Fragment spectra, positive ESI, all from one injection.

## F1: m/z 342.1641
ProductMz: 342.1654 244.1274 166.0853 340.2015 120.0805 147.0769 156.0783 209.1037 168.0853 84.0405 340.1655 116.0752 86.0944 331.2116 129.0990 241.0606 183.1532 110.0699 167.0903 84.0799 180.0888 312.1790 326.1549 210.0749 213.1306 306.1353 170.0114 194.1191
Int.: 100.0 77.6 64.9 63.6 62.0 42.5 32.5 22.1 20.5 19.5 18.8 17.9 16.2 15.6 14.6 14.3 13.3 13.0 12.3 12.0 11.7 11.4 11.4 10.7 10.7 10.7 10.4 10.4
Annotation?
Small ions: 120.0805 C8H10N+, 84.0799 C5H10N+. Commonly read as 120.0805 (phenylalanine immonium), 84.0799 (lysine or pipecolate immonium), though other structures fit. RT = 1.0 min

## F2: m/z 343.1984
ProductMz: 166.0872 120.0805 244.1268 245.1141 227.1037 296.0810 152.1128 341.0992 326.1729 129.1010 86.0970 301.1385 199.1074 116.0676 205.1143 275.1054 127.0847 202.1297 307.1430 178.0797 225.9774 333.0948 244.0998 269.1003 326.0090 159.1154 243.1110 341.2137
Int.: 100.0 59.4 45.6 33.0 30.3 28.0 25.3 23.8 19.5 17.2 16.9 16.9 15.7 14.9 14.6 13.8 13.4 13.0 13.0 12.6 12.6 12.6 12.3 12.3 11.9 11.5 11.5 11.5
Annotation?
Small ions: 159.1154 C12H15+, 120.0805 C8H10N+, 86.0970 C5H12N+. Commonly read as 120.0805 (phenylalanine immonium), 86.0970 (leucine or isoleucine immonium), though other structures fit. RT = 1.1 min

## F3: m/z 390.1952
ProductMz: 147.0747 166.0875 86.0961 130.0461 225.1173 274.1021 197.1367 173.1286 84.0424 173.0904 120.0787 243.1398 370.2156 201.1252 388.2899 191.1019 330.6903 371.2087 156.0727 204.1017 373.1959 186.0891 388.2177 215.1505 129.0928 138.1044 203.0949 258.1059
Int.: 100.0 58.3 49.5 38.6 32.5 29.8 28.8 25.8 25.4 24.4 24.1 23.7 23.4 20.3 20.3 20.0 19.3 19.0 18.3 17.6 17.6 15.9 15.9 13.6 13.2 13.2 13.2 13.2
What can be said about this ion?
Small ions: 86.0961 C5H12N+. Commonly read as 86.0961 (leucine or isoleucine immonium), though other structures fit. RT = 1.1 min

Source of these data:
Organism: Mus musculus
Acquired on: maXis
Study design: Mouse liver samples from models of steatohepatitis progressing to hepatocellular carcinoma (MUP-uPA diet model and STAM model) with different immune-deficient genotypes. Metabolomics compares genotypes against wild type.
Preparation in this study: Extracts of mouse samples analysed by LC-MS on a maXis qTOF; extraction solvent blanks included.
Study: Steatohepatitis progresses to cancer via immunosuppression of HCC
